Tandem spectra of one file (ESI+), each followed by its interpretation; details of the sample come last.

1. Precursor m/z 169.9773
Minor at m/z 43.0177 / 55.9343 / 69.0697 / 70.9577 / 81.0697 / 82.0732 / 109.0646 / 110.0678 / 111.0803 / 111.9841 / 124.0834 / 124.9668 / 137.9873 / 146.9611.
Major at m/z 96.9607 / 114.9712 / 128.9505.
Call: Likely inorganic or metal-containing ion. Estimated probability 0.80. Eluted at 680 s. CE 20.

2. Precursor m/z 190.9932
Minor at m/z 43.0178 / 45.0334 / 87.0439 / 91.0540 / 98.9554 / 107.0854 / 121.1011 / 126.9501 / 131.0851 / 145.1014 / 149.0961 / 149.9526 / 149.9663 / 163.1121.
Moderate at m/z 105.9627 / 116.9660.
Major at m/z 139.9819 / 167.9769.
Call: Likely inorganic or metal-containing ion. Estimated probability 0.80. Eluted at 682 s. CE 20.

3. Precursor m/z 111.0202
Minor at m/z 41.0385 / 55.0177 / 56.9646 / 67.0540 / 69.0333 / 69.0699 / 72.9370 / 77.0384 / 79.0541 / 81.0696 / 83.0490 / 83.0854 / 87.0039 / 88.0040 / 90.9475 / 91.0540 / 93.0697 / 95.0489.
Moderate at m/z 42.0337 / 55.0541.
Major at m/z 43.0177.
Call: Fragments with one fitting formula: 55.0177 C3H3O+, 43.0177 C2H3O+. Eluted at 681 s. CE 35.

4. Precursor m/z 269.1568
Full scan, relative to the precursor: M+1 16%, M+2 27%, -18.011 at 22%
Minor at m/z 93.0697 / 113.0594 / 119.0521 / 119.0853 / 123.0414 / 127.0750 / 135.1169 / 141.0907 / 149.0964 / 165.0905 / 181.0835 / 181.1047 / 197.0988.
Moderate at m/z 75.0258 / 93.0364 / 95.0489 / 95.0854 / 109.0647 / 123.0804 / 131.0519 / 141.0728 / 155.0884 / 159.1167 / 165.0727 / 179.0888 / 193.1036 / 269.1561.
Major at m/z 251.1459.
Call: Neutral losses: H2O to 251.1459. Formula candidates: C15H25O2S+, score 0.87. Under C15H25O2S+: fragments: 251.1459 C15H23OS+, 197.0988 C11H17OS+, 193.1036 C12H17S+, 181.1047 C11H17S+, 179.0888 C11H15S+, 165.0905 C10H13O2+, 165.0727 C10H13S+, 159.1167 C12H15+, 155.0884 C9H15S+, 149.0964 C10H13O+, 141.0907 C8H13O2+, 141.0728 C8H13S+, 135.1169 C10H15+, 131.0519 C6H11OS+, 127.0750 C7H11O2+, 123.0804 C8H11O+, 119.0853 C9H11+, 119.0521 C5H11OS+, 113.0594 C6H9O2+, 109.0647 C7H9O+, 95.0854 C7H11+, 95.0489 C6H7O+, 93.0697 C7H9+, 93.0364 C3H9OS+, 75.0258 C3H7S+. Eluted at 679 s. CE 20.

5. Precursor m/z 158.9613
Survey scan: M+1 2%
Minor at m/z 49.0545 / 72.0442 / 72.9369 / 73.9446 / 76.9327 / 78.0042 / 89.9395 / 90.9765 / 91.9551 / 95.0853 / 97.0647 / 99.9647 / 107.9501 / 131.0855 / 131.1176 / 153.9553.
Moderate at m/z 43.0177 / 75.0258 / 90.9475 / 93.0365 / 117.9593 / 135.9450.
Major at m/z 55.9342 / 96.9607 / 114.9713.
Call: Likely inorganic or metal-containing ion. Estimated probability 0.80. Eluted at 682 s. CE 20.

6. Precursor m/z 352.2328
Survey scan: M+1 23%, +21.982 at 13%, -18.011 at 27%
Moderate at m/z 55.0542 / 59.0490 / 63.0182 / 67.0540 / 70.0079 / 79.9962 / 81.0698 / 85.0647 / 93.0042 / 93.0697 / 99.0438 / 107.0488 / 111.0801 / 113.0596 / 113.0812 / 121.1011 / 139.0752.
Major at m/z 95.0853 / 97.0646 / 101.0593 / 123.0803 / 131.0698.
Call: C16H34NO7+; most likely C16H30O7 as [M+NH4]+. No structure assigned. Class: Organooxygen compounds. Estimated probability 0.90. Eluted at 678 s. CE 35.
Assigned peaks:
- m/z 139.0752 C8H11O2+
- m/z 131.0698 C6H11O3+
- m/z 123.0803 C8H11O+
- m/z 121.1011 C9H13+
- m/z 113.0596 C6H9O2+
- m/z 111.0801 C7H11O+
- m/z 107.0488 C7H7O+
- m/z 101.0593 C5H9O2+
- m/z 99.0438 C5H7O2+
- m/z 97.0646 C6H9O+
- m/z 95.0853 C7H11+
- m/z 93.0697 C7H9+
- m/z 85.0647 C5H9O+
- m/z 81.0698 C6H9+
- m/z 67.0540 C5H7+
- m/z 59.0490 C3H7O+
- m/z 55.0542 C4H7+

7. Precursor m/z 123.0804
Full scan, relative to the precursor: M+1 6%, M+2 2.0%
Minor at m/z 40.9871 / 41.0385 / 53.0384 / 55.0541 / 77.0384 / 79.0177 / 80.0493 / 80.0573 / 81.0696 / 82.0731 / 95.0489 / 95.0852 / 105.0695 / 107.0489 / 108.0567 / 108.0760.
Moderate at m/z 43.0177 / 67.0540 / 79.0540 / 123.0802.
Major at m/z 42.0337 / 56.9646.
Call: C8H11O+; most likely C8H10O as [M+H]+. No structure assigned. Some main peaks are unassigned, so the spectrum may be mixed. Eluted at 675 s. CE 45.

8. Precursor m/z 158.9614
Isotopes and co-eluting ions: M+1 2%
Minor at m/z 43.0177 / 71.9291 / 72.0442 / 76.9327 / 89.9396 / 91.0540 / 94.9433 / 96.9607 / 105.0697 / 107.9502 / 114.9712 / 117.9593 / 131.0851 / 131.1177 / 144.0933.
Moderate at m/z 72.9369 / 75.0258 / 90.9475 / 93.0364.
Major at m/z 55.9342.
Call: Likely iron adduct ion: FeC3H5NO3+. Estimated probability 0.97. Eluted at 677 s. CE 35.

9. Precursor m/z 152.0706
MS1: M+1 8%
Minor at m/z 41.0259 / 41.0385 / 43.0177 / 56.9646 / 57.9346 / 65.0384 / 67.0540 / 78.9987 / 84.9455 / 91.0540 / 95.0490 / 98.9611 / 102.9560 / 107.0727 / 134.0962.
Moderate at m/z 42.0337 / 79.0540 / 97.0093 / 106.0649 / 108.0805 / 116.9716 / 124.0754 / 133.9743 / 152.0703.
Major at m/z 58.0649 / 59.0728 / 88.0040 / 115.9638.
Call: Ion formula probably C8H10NO2+. Eluted at 680 s. CE 45.

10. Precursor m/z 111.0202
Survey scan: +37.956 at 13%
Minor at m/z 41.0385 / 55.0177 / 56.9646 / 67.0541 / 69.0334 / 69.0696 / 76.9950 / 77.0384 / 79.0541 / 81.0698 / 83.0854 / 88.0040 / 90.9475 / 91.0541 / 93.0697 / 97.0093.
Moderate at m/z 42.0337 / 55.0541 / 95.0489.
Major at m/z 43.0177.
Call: Fragments with one fitting formula: 55.0177 C3H3O+, 43.0177 C2H3O+. Eluted at 676 s. CE 35.

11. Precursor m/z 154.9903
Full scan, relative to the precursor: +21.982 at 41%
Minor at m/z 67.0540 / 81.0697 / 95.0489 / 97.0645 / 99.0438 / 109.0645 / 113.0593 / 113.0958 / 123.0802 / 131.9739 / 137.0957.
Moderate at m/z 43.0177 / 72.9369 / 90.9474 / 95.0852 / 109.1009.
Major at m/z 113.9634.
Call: Fragments with one fitting formula: 43.0177 C2H3O+. Eluted at 673 s. CE 20.

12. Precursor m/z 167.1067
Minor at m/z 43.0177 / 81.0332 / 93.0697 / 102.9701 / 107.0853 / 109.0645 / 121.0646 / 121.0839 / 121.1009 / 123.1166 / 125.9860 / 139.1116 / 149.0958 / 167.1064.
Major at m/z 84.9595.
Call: C10H15O2+; most likely C10H14O2 as [M+H]+. No structure assigned. Some main peaks are unassigned, so the spectrum may be mixed. The spectrum may be mixed. Eluted at 677 s. CE 20.

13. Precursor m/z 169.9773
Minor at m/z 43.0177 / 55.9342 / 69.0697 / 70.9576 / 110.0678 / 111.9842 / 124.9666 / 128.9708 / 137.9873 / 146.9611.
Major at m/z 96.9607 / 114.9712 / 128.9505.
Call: Likely inorganic or metal-containing ion. Estimated probability 0.80. Eluted at 675 s. CE 20.

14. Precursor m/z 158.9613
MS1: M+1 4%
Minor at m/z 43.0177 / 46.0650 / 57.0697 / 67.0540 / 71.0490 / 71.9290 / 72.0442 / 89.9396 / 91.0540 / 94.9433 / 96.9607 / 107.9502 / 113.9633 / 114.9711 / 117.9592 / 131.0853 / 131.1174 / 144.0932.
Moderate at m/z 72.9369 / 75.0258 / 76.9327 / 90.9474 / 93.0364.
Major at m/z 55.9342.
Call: Likely iron adduct ion: FeC3H5NO3+. Estimated probability 0.97. Eluted at 672 s. CE 35.

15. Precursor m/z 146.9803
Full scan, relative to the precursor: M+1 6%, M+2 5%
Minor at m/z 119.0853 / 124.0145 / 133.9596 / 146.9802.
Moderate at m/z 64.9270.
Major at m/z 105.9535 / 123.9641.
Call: Likely inorganic or metal-containing ion. Estimated probability 0.80. Eluted at 675 s. CE 20.

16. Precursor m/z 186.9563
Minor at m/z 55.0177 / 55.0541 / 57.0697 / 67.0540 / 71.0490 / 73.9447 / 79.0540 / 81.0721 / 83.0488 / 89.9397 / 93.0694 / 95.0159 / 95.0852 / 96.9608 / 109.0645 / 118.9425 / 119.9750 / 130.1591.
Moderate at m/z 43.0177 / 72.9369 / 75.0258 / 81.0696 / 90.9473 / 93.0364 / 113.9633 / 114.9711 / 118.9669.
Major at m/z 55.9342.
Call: Likely iron adduct ion: FeC4H5NO4+. Estimated probability 0.92. Eluted at 676 s. CE 35.

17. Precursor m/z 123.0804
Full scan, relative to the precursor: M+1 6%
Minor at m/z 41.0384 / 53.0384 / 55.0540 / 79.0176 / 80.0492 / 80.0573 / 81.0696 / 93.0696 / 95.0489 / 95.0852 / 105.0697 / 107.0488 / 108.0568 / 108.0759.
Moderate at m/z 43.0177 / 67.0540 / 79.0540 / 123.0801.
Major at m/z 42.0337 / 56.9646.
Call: C8H11O+; most likely C8H10O as [M+H]+. No structure assigned. Some main peaks are unassigned, so the spectrum may be mixed. Eluted at 680 s. CE 45.

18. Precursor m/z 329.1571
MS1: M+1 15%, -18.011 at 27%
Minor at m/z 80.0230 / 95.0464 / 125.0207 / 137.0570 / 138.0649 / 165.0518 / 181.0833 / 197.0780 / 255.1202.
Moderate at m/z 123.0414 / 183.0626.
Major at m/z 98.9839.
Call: Formula candidates: C14H26NaO7+, score 0.29. Eluted at 678 s. CE 35.

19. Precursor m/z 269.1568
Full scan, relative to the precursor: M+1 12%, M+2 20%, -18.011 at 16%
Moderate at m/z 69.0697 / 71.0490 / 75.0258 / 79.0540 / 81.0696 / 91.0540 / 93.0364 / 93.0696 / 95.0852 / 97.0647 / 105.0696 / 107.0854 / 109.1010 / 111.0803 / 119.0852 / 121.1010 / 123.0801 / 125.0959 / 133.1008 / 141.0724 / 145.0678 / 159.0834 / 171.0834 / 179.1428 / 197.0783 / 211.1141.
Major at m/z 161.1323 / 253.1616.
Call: Fragments with one fitting formula: 161.1323 C12H17+, 133.1008 C10H13+, 125.0959 C8H13O+, 123.0801 C8H11O+, 121.1010 C9H13+, 119.0852 C9H11+, 111.0803 C7H11O+, 109.1010 C8H13+, 107.0854 C8H11+, 105.0696 C8H9+, 97.0647 C6H9O+, 95.0852 C7H11+, 93.0696 C7H9+, 91.0540 C7H7+, 81.0696 C6H9+, 79.0540 C6H7+, 71.0490 C4H7O+, 69.0697 C5H9+. Eluted at 674 s. CE 20.

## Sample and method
Organism: Homo sapiens
Acquired on: Thermo Orbitrap Fusion Lumos Tribrid
Run details: material: CAR-T cells; method: reversed-phase positive mode; health: leukemia, short-term responder to CD19 CAR T therapy; treatment: untreated control
Data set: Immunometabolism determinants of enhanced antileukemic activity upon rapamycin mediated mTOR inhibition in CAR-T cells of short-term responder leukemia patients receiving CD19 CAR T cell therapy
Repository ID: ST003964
